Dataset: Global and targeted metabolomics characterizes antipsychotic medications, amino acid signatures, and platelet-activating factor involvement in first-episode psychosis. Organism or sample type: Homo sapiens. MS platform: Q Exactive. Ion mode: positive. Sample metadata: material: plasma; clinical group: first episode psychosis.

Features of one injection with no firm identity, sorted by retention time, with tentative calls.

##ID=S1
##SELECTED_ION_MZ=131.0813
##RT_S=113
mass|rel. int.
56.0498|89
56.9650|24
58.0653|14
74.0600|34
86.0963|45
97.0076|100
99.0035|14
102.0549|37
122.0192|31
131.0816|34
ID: Ion C5H11N2O2+, likely [M+H]+ of C5H10N2O2; structure open.

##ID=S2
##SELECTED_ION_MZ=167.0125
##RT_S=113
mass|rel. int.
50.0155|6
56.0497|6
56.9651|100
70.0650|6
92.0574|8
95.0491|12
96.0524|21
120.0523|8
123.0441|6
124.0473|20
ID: Likely inorganic or metal-containing ion. This scan alone may not settle the call.

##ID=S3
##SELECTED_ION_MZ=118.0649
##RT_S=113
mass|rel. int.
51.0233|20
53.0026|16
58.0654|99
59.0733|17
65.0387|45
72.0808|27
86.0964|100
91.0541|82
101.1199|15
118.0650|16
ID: The ion is C8H8N+.

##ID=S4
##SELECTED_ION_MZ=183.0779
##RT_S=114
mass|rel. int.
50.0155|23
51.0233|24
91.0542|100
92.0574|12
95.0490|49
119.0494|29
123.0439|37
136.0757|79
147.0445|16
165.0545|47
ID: Low-mass fragments fit 136.0757 C8H10NO+, 123.0439 C7H7O2+, 95.0490 C6H7O+, 91.0542 C7H7+, 51.0233 C4H3+. Possible markers: 136.0757 (tyrosine immonium), 91.0542 (benzyl or tropylium).

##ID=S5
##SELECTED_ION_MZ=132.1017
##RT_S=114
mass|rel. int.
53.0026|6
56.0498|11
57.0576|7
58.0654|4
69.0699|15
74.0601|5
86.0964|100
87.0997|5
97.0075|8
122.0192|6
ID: [M+H]+ of C6H13NO2; probably Isoleucine, CCC(C)C(N)C(=O)O or a near isomer. Likely class: Carboxylic acids and derivatives.
Structure candidates for C6H13NO2 [M+H]+, most likely first: Isoleucine, CCC(C)C(N)C(=O)O 0.80; not listed 0.20
Fragment ions: 86.0964: C5H12N+ (CH2O2 lost); 74.0601: C3H8NO+ (C3H6O lost); 69.0699: C5H9+ (CH5NO2 lost); 58.0654: C3H8N+ (C3H6O2 lost); 56.0498: C3H6N+ (C3H8O2 lost); 53.0026: C3HO+ (C3H13NO lost)

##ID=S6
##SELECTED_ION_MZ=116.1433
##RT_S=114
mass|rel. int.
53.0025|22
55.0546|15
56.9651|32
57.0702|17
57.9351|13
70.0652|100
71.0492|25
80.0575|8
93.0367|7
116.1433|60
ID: Ion formula probably C7H18N+.

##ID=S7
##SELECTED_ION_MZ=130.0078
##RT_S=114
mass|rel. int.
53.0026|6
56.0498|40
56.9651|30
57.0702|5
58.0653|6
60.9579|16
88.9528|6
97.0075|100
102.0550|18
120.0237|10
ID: Likely inorganic or metal-containing ion. This scan alone may not settle the call.

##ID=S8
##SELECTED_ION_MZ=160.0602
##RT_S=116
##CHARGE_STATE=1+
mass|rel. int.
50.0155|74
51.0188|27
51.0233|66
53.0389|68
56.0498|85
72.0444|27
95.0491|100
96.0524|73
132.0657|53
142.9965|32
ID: The ion is C6H10NO4+.
Structure candidates, most likely first: 2-(2-oxomorpholin-4-yl)acetic acid, O=C(O)CN1CCOC(=O)C1 as [M+H]+ 0.06; N-(2-hydroxyethyl)iminodiacetic acid, O=C(O)CN(CCO)CC(=O)O as [M+H-H2O]+ 0.05; not listed 0.89
Fragment ions: 132.0657: C5H10NO3+ (CO lost); 72.0444: C3H6NO+ (C3H4O3 lost); 56.0498: C3H6N+ (C3H4O4 lost); 53.0389: C4H5+ (C2H5NO4 lost); 51.0233: C4H3+ (C2H7NO4 lost); 50.0155: C4H2+•

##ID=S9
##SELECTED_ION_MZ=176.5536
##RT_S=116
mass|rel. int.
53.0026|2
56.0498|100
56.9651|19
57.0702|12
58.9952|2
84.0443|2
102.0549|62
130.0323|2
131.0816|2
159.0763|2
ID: Unknown.

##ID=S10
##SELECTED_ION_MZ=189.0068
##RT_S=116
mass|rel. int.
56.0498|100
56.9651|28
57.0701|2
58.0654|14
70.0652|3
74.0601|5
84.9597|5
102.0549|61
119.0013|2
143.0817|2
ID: Probably not a sample metabolite as such: calcium adduct ion, CaC5H9O5+. This scan alone may not settle the call.

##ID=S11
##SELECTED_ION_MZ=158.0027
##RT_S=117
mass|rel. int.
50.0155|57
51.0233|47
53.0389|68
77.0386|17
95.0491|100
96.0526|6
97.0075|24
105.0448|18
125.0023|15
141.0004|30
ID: Unassigned.

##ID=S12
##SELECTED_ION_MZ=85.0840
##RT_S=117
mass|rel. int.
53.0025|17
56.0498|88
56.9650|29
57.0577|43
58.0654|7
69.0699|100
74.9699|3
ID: Ion formula probably C5H10N+. The selected precursor is its M+1 isotope peak.

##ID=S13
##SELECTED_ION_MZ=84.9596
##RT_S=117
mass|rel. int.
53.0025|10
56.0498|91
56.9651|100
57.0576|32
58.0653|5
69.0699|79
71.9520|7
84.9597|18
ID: Mass differences fit CO to 56.9651.

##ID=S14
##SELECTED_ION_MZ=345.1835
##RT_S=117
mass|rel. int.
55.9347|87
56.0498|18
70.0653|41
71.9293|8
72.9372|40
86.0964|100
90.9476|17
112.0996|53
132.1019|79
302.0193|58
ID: Low-mass fragments fit 132.1019 C6H14NO2+, 86.0964 C5H12N+, 70.0653 C4H8N+, 56.0498 C3H6N+. Possible markers: 86.0964 (leucine or isoleucine immonium), 70.0653 (proline immonium).

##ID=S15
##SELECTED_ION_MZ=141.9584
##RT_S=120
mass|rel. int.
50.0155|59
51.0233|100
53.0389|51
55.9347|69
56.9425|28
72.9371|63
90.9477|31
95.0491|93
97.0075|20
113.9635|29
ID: Probably not a sample metabolite as such: iron adduct ion, FeC3H4NO2+.

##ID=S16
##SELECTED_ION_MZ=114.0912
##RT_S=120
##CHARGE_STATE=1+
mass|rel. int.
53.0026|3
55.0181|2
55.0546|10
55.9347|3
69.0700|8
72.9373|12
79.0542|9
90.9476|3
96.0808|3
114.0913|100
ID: The ion is C6H12NO+.
Fragment ions: 114.0913: precursor; 96.0808: C6H10N+ (H2O lost); 79.0542: C6H7+ (H2O + NH3 lost); 69.0700: C5H9+ (CH3NO lost); 55.0546: C4H7+ (C2H5NO lost); 55.0181: C3H3O+ (C3H9N lost); 53.0026: C3HO+ (C3H11N lost)

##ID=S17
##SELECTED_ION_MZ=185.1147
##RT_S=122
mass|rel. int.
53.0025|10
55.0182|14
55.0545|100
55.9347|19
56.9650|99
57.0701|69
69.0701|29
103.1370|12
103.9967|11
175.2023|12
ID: Low-mass fragments fit 57.0701 C4H9+.

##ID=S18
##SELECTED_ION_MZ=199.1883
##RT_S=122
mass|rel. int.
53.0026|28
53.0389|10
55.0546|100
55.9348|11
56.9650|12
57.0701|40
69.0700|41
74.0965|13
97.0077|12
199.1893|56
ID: Low-mass fragments fit 74.0965 C4H12N+.

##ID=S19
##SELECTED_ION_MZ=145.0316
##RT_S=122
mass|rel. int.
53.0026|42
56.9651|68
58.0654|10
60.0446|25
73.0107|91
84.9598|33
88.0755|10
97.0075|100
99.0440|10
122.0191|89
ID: The ion is C6H9O2S+. This ion alone may not settle the call. Some main peaks are unassigned, so the spectrum may be mixed.

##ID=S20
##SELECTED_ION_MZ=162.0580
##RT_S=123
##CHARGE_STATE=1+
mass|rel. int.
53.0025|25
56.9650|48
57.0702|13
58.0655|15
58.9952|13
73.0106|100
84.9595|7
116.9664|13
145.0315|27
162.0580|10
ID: [M+H]+ of C6H11NO2S, probably S-allyl-L-cysteine, C=CCSCC(N)C(=O)O. Likely class: Carboxylic acids and derivatives.
Structure candidates for C6H11NO2S [M+H]+, most likely first: S-allyl-L-cysteine, C=CCSCC(N)C(=O)O 0.71; 2-amino-3-prop-1-en-2-ylsulfanylpropanoic acid, C=C(C)SCC(N)C(=O)O 0.03; not listed 0.26
Fragment ions: 162.0580: precursor; 145.0315: C6H9O2S+ (NH3 lost); 73.0106: C3H5S+ (C3H7NO2 lost); 58.9952: C2H3S+ (C4H9NO2 lost); 58.0655: C3H8N+ (C3H4O2S lost); 57.0702: C4H9+ (C2H3NO2S lost); 53.0025: C3HO+ (C3H11NOS lost)

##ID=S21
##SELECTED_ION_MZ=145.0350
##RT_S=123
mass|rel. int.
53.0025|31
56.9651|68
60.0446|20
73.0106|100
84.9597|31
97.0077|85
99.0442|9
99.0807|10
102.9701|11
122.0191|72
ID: No annotation.

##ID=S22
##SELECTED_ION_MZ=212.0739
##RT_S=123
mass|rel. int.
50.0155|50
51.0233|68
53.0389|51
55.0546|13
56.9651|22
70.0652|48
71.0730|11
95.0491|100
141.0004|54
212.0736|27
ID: Ion formula probably C10H14NO2S+.
Structure candidates for C10H13NO2S [M+H]+, most likely first: 1-(benzenesulfonyl)pyrrolidine, O=S(=O)(c1ccccc1)N1CCCC1 0.44; not listed 0.56
Fragment ions: 212.0736: precursor; 141.0004: C6H5O2S+ (C4H9N lost); 95.0491: C6H7O+ (C4H7NOS lost); 70.0652: C4H8N+ (C6H6O2S lost); 55.0546: C4H7+ (C6H7NO2S lost); 53.0389: C4H5+ (C6H9NO2S lost); 51.0233: C4H3+ (C6H11NO2S lost); 50.0155: C4H2+•

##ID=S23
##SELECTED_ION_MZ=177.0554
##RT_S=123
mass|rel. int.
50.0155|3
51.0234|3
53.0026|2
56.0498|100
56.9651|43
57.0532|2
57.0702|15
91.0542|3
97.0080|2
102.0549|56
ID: Low-mass fragments fit 102.0549 C4H8NO2+, 56.0498 C3H6N+.

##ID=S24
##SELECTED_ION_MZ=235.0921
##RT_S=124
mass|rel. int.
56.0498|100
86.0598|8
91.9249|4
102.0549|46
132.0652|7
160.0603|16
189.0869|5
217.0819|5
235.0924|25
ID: [M+H]+ of C8H14N2O6; best candidate, uncertain: Ethylenediaminetriacetic acid, O=C(O)CNCCN(CC(=O)O)CC(=O)O. Likely class: Carboxylic acids and derivatives.
Structure candidates for C8H14N2O6 [M+H]+, most likely first: Ethylenediaminetriacetic acid, O=C(O)CNCCN(CC(=O)O)CC(=O)O 0.69; not listed 0.31
Fragment ions: 235.0924: precursor; 217.0819: C8H13N2O5+ (H2O lost); 189.0869: C7H13N2O4+ (CH2O2 lost); 160.0603: C6H10NO4+ (C2H5NO2 lost); 132.0652: C5H10NO3+ (C3H5NO3 lost); 102.0549: C4H8NO2+ (C4H7NO4 lost); 86.0598: C4H8NO+ (C4H7NO5 lost); 56.0498: C3H6N+ (C5H9NO6 lost)

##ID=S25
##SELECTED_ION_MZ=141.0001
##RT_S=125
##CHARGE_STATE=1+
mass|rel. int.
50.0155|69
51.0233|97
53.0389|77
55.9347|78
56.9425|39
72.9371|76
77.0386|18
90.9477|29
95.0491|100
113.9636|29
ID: The ion is C6H5O2S+. Some main peaks are unassigned, so the spectrum may be mixed.

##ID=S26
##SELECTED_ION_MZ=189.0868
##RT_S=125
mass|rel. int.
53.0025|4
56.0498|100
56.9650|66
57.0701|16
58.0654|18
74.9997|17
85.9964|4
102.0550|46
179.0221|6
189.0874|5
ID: Ion C7H13N2O4+, likely [M+H]+ of C7H12N2O4; structure open. Likely class: Carboxylic acids and derivatives. This scan alone may not settle the call.
Structure candidates for C7H12N2O4 [M+H]+, most likely first: 2-[3-(carboxymethyl)imidazolidin-1-yl]acetic acid, O=C(O)CN1CCN(CC(=O)O)C1 0.25; not listed 0.75
Fragment ions: 189.0874: precursor; 102.0550: C4H8NO2+ (C3H5NO2 lost); 58.0654: C3H8N+ (C4H5NO4 lost); 57.0701: C4H9+ (C3H4N2O4 lost); 56.0498: C3H6N+ (C4H7NO4 lost); 53.0025: C3HO+ (C4H12N2O3 lost)

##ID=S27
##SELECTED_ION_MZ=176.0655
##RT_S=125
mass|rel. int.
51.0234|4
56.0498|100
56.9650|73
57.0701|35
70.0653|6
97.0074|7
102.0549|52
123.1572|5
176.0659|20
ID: Low-mass fragments fit 102.0549 C4H8NO2+.

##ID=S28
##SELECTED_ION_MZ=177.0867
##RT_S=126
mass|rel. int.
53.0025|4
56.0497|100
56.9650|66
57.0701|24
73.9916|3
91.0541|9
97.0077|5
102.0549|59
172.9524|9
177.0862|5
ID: [M+H]+ of C6H12N2O4; best candidate, uncertain: Ethylenediaminediacetic acid, O=C(O)CNCCNCC(=O)O. Likely class: Carboxylic acids and derivatives.
Structure candidates for C6H12N2O4 [M+H]+, most likely first: Ethylenediaminediacetic acid, O=C(O)CNCCNCC(=O)O 0.60; not listed 0.40
Fragment ions: 177.0862: precursor; 102.0549: C4H8NO2+ (C2H5NO2 lost); 57.0701: C4H9+ (C2H4N2O4 lost); 56.0497: C3H6N+ (C3H7NO4 lost); 53.0025: C3HO+ (C3H12N2O3 lost)

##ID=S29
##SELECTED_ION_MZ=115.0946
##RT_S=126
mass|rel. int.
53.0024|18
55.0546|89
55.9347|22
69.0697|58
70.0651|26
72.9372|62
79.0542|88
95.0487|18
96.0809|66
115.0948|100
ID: [M+H]+ of C6H11NO; best candidate, uncertain: Caprolactam, OC1=NCCCCC1. The selected precursor is its M+1 isotope peak.

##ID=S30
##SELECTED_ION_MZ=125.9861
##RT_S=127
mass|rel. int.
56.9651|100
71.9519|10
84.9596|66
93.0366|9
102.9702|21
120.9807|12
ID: Likely inorganic or metal-containing ion.

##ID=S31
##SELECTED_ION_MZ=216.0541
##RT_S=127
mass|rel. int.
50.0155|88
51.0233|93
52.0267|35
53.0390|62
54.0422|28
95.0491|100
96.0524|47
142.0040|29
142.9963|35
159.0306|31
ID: Low-mass fragments fit 95.0491 C6H7O+, 53.0390 C4H5+, 51.0233 C4H3+.

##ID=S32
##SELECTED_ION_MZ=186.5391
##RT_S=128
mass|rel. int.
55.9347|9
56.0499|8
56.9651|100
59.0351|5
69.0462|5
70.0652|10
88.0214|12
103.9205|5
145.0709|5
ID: Unknown.

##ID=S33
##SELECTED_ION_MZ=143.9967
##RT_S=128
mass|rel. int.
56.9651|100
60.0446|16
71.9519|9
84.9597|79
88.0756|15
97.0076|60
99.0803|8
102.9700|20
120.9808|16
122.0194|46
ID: Unassigned.

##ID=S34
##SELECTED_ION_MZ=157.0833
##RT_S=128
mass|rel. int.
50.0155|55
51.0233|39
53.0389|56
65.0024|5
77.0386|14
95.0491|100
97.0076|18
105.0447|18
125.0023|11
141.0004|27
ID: Ion formula probably C6H14NaO3+. This spectrum alone may not be enough to confirm it.
